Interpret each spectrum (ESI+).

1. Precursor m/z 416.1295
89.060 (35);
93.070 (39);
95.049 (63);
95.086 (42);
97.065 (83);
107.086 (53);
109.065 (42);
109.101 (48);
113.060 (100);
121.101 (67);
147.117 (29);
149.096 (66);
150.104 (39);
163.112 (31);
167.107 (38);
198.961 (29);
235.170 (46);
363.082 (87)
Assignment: Fragments with one fitting formula: 167.107 C10H15O2+, 163.112 C11H15O+, 149.096 C10H13O+, 147.117 C11H15+, 121.101 C9H13+, 113.060 C6H9O2+, 109.101 C8H13+, 109.065 C7H9O+, 107.086 C8H11+, 97.065 C6H9O+, 95.086 C7H11+, 95.049 C6H7O+, 93.070 C7H9+, 89.060 C4H9O2+. Ranked ion formulas (unconfirmed): C12H28NNaO11P+, score 0.11. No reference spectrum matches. Retention 401 s.

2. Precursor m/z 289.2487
98.096 (50) = C6H12N+;
116.107 (100) = C6H14NO+;
130.159 (3);
214.180 (26) = C12H24NO2+ loss of C3H9NO;
289.249 (17) = C15H33N2O3+ precursor
Assignment: Ion C15H33N2O3+, likely [M+H]+ of C15H32N2O3; structure open. Retention 401 s.

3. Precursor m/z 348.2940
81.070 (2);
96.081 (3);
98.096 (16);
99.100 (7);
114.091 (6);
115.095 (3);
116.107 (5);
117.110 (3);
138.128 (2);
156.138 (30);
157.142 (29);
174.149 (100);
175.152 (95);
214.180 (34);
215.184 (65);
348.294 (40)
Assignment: Composition C18H39N2O4+; not identified further. What was isolated is the M+1 isotope of that ion. Retention 401 s.

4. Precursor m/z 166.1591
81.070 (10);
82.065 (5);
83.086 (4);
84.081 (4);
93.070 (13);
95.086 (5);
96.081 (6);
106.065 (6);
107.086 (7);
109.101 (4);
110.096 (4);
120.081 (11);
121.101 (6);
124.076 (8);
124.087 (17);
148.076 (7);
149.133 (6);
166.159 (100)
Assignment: Composition C11H20N+; not identified further. May be an in-source fragment. Retention 402 s.

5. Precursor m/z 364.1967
83.049 (4);
101.060 (19) = C5H9O2+;
111.044 (33) = C6H7O2+;
129.055 (51) = C6H9O3+;
147.065 (46) = C6H11O4+;
172.133 (4);
175.112 (3);
183.102 (13) = C10H15O3+;
193.122 (3);
201.112 (100) = C10H17O4+;
329.162 (7);
347.150 (2)
Assignment: [M+NH4]+ of C16H26O8; a weak lead is 6-[4-(5-carboxypentanoyloxy)butoxy]-6-oxohexanoic acid, O=C(O)CCCCC(=O)OCCCCOC(=O)CCCCC(=O)O or something close to it. Retention 403 s.
Candidates for C16H26O8 [M+NH4]+, with the chance of each: 6-[4-(5-carboxypentanoyloxy)butoxy]-6-oxohexanoic acid, O=C(O)CCCCC(=O)OCCCCOC(=O)CCCCC(=O)O 41% | 6-[3-(5-carboxypentanoyloxy)butoxy]-6-oxohexanoic acid, CC(CCOC(=O)CCCCC(=O)O)OC(=O)CCCCC(=O)O 15% | something else 44%

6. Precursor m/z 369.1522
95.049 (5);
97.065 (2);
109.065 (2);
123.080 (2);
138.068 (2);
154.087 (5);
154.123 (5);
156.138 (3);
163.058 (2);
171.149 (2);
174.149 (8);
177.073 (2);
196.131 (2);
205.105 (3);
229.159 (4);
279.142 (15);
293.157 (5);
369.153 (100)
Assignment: Composition C16H26NaO8+; not identified further. This ion alone may not settle the call. Retention 403 s.

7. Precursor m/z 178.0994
79.054 (4) = C6H7+ loss of C2H10ClNO;
81.070 (4) = C6H9+ loss of C2H8ClNO;
83.049 (2);
83.086 (41) = C6H11+ loss of C2H6ClNO;
84.081 (1);
86.060 (10) = C4H8NO+ loss of C4H9Cl;
88.076 (2);
91.054 (2);
97.101 (62) = C7H13+ loss of CH4ClNO;
100.076 (7) = C5H10NO+ loss of C3H7Cl;
100.112 (10) = C6H14N+ loss of C2H3ClO;
107.086 (9);
124.112 (2);
125.096 (30);
142.123 (10) = C8H16NO+ loss of HCl;
178.099 (100) = C8H17ClNO+ precursor
Assignment: [M+H]+ of C8H16ClNO; best candidate, uncertain: 8-chlorooctanamide, NC(=O)CCCCCCCCl. Class: Fatty Acyls. Retention 404 s.
Candidates for C8H16ClNO [M+H]+, with the chance of each: 8-chlorooctanamide, NC(=O)CCCCCCCCl 64% | something else 36%

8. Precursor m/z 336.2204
75.027 (95) = C3H7S+;
95.085 (3);
98.096 (14) = C6H12N+;
107.086 (3);
116.107 (25) = C6H14NO+;
117.073 (18) = C6H13S+;
119.016 (37) = C4H7O2S+;
125.060 (3);
161.063 (3);
176.165 (6) = C9H22NO2+;
190.126 (10) = C9H20NOS+;
234.116 (12) = C10H20NO3S+;
250.184 (4) = C12H28NO2S+ loss of C4H6O2;
276.163 (10) = C13H26NO3S+ loss of C3H8O;
294.174 (23) = C13H28NO4S+ loss of C3H6;
301.144 (4);
319.155 (8);
336.220 (100) = C16H34NO4S+ precursor
Assignment: Best ion formula, uncertain: C16H34NO4S+. Retention 404 s.

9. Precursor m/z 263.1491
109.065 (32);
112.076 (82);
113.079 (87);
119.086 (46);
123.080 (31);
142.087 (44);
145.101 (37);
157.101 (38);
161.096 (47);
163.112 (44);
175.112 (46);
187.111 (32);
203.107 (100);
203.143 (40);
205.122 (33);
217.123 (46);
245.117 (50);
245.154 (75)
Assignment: Composition C12H23O6+; not identified further. This scan alone may not settle the call. Retention 408 s.

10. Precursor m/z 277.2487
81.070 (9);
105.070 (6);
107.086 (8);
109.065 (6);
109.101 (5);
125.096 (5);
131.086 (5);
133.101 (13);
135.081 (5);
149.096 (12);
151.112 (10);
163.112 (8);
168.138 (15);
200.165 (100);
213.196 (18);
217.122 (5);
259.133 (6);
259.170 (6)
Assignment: Ranked ion formulas (unconfirmed): C14H33N2O3+, score 0.29. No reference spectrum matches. Retention 411 s.

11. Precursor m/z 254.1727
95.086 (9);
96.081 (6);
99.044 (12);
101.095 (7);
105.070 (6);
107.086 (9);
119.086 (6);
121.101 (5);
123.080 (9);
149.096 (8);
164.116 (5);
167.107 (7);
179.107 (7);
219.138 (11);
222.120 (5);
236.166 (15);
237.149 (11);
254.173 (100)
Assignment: No formula scored well. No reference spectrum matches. Retention 411 s.

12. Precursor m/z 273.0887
81.070 (4) = C6H9+;
95.049 (5) = C6H7O+;
95.086 (3);
98.984 (4) = H4O4P+;
99.081 (24) = C6H11O+;
107.049 (3);
107.086 (4) = C8H11+;
109.065 (3);
115.054 (4) = C9H7+;
117.070 (9) = C9H9+;
135.081 (3);
135.117 (3);
153.091 (3);
175.016 (100) = C6H8O4P+ loss of C6H10O;
187.016 (46) = C7H8O4P+ loss of C5H10O;
205.026 (6) = C7H10O5P+ loss of C5H8;
215.047 (89) = C9H12O4P+ loss of C3H6O;
273.088 (7) = C12H18O5P+ precursor
Assignment: Best ion formula, uncertain: C12H18O5P+. Retention 415 s.

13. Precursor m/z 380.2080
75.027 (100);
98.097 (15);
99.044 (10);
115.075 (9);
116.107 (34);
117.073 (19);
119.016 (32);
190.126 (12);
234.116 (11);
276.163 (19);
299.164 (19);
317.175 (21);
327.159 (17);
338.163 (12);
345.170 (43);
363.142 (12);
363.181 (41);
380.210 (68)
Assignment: Mass differences fit NH3 to 363.181, H2O + NH3 to 345.170. Fragments with one fitting formula: 116.107 C6H14NO+, 115.075 C6H11O2+, 99.044 C5H7O2+, 98.097 C6H12N+. No formula scored well. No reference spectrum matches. Retention 415 s.

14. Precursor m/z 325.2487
81.070 (23) = C6H9+;
95.086 (26) = C7H11+;
119.086 (23) = C9H11+;
121.101 (27) = C9H13+;
133.101 (31) = C10H13+;
135.117 (25) = C10H15+;
147.117 (34) = C11H15+;
161.096 (33) = C11H13O+;
171.117 (24) = C13H15+;
175.112 (32) = C12H15O+;
217.105 (32);
237.164 (26);
255.175 (58);
272.201 (46) = C18H26NO+ loss of 2 H2O + NH3;
273.185 (100);
290.212 (71) = C18H28NO2+ loss of H2O + NH3;
291.196 (30);
325.249 (36) = C18H33N2O3+ precursor
Assignment: Ion C18H33N2O3+, likely [M+H]+ of C18H32N2O3; structure open. This scan alone may not settle the call. Retention 417 s.

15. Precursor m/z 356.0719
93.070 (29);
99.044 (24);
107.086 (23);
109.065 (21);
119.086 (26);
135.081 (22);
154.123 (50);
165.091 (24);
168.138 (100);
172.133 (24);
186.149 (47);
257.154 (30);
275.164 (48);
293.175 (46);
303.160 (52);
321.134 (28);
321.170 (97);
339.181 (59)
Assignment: Fragments with one fitting formula: 154.123 C9H16NO+, 135.081 C9H11O+, 119.086 C9H11+, 109.065 C7H9O+, 107.086 C8H11+, 99.044 C5H7O2+, 93.070 C7H9+. No formula scored well. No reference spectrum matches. Retention 420 s.

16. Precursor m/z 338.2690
107.086 (5) = C8H11+;
109.065 (8) = C7H9O+;
121.101 (8) = C9H13+;
123.080 (14) = C8H11O+;
128.143 (4) = C8H18N+;
145.101 (10) = C11H13+;
149.096 (22) = C10H13O+;
151.076 (59) = C9H11O2+;
167.107 (14) = C10H15O2+;
173.096 (8) = C12H13O+;
191.107 (8);
209.118 (5) = C12H17O3+;
257.154 (4);
275.164 (4);
285.149 (4);
303.159 (7);
321.170 (13);
338.269 (100) = C20H36NO3+ precursor
Assignment: Best ion formula, uncertain: C20H36NO3+. Retention 420 s.

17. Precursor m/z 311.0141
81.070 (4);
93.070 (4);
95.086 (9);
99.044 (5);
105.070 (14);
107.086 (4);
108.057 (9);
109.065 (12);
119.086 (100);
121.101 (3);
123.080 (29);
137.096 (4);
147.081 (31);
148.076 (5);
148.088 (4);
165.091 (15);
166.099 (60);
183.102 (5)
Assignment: Fragments with one fitting formula: 109.065 C7H9O+, 105.070 C8H9+, 99.044 C5H7O2+, 95.086 C7H11+. No formula scored well. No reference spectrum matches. Retention 421 s.

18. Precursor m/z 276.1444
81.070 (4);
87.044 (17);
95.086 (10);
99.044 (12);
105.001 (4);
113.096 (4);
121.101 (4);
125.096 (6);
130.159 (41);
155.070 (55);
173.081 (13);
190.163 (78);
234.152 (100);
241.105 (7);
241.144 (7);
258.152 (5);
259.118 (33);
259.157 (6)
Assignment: Composition C12H22NO6+; not identified further. This scan alone may not settle the call. Retention 422 s.

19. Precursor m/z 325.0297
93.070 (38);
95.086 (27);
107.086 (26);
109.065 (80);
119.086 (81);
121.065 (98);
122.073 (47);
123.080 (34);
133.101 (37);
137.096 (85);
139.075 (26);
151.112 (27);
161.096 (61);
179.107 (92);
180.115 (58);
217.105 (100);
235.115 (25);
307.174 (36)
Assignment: Fragments with one fitting formula: 123.080 C8H11O+, 121.065 C8H9O+, 119.086 C9H11+, 109.065 C7H9O+, 107.086 C8H11+, 95.086 C7H11+, 93.070 C7H9+. No formula scored well. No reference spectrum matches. Retention 422 s.

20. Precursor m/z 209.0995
93.070 (10) = C7H9+;
107.086 (14) = C8H11+;
109.065 (24) = C7H9O+;
117.055 (13);
118.058 (14);
121.101 (12) = C9H13+ loss of C3H4OS;
133.101 (18) = C10H13+ loss of C2H4OS;
143.086 (11) = C11H11+ loss of CH6OS;
149.042 (100) = C9H9S+ loss of C3H8O;
151.075 (19);
151.112 (15) = C10H15O+ loss of C2H2S;
158.109 (54) = C12H14+•;
162.050 (12) = C10H10S+•;
163.058 (98) = C10H11S+ loss of C2H6O;
191.089 (17) = C12H15S+ loss of H2O;
191.107 (10);
191.142 (10);
209.100 (80) = C12H17OS+ precursor
Assignment: Ion C12H17OS+, likely [M+H]+ of C12H16OS; structure open. Retention 423 s.

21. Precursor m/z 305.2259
95.086 (4) = C7H11+;
100.076 (8) = C5H10NO+;
107.086 (8) = C8H11+;
109.065 (5) = C7H9O+;
109.101 (5) = C8H13+;
119.086 (5) = C9H11+;
121.101 (5) = C9H13+;
125.096 (7) = C8H13O+;
135.081 (5) = C9H11O+;
145.101 (5) = C11H13+;
156.138 (89) = C9H18NO+;
159.117 (5) = C12H15+;
229.144 (13);
230.158 (100) = C12H24NOS+ loss of C3H9NO;
259.169 (4);
287.127 (5);
287.164 (6);
305.226 (58) = C15H33N2O2S+ precursor
Assignment: Best ion formula, uncertain: C15H33N2O2S+. Retention 425 s.

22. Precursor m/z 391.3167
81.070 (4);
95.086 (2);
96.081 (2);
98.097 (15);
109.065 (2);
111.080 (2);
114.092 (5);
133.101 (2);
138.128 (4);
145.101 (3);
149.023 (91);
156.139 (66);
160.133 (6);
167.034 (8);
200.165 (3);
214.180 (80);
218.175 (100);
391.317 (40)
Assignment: Fragments with one fitting formula: 160.133 C8H18NO2+, 156.139 C9H18NO+, 98.097 C6H12N+. No formula scored well. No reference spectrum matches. Retention 426 s.

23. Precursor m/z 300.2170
83.049 (28) = C5H7O+;
95.086 (33) = C7H11+;
99.044 (90) = C5H7O2+;
107.086 (26) = C8H11+;
109.065 (32) = C7H9O+;
111.044 (69) = C6H7O2+;
119.086 (26) = C9H11+;
121.101 (34) = C9H13+;
123.081 (25) = C8H11O+;
133.101 (30) = C10H13+;
159.117 (34) = C12H15+;
205.123 (42) = C13H17O2+ loss of C3H13NO2;
219.138 (56) = C14H19O2+ loss of C2H11NO2;
223.133 (39) = C13H19O3+ loss of C3H11NO;
237.149 (53) = C14H21O3+ loss of C2H9NO;
247.133 (46);
265.145 (100);
283.153 (88)
Assignment: Best ion formula, uncertain: C16H30NO4+. This scan alone may not settle the call. Retention 427 s.

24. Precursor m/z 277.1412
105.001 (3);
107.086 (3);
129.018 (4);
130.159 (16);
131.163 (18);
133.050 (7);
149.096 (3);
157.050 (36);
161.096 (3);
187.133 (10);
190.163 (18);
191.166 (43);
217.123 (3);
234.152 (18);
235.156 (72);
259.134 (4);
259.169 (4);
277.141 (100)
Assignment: Best ion formula, uncertain: C14H22NaO4+. This scan alone may not settle the call. Retention 428 s.

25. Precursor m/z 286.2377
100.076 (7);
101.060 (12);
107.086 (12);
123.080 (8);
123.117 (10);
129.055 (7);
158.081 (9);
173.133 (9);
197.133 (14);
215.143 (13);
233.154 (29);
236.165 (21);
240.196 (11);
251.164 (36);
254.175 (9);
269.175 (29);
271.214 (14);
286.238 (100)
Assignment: Best ion formula, uncertain: C16H32NO3+. This ion alone may not settle the call. Retention 431 s.

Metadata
Source given for the study: environmental samples
MS platform: Q Exactive
Study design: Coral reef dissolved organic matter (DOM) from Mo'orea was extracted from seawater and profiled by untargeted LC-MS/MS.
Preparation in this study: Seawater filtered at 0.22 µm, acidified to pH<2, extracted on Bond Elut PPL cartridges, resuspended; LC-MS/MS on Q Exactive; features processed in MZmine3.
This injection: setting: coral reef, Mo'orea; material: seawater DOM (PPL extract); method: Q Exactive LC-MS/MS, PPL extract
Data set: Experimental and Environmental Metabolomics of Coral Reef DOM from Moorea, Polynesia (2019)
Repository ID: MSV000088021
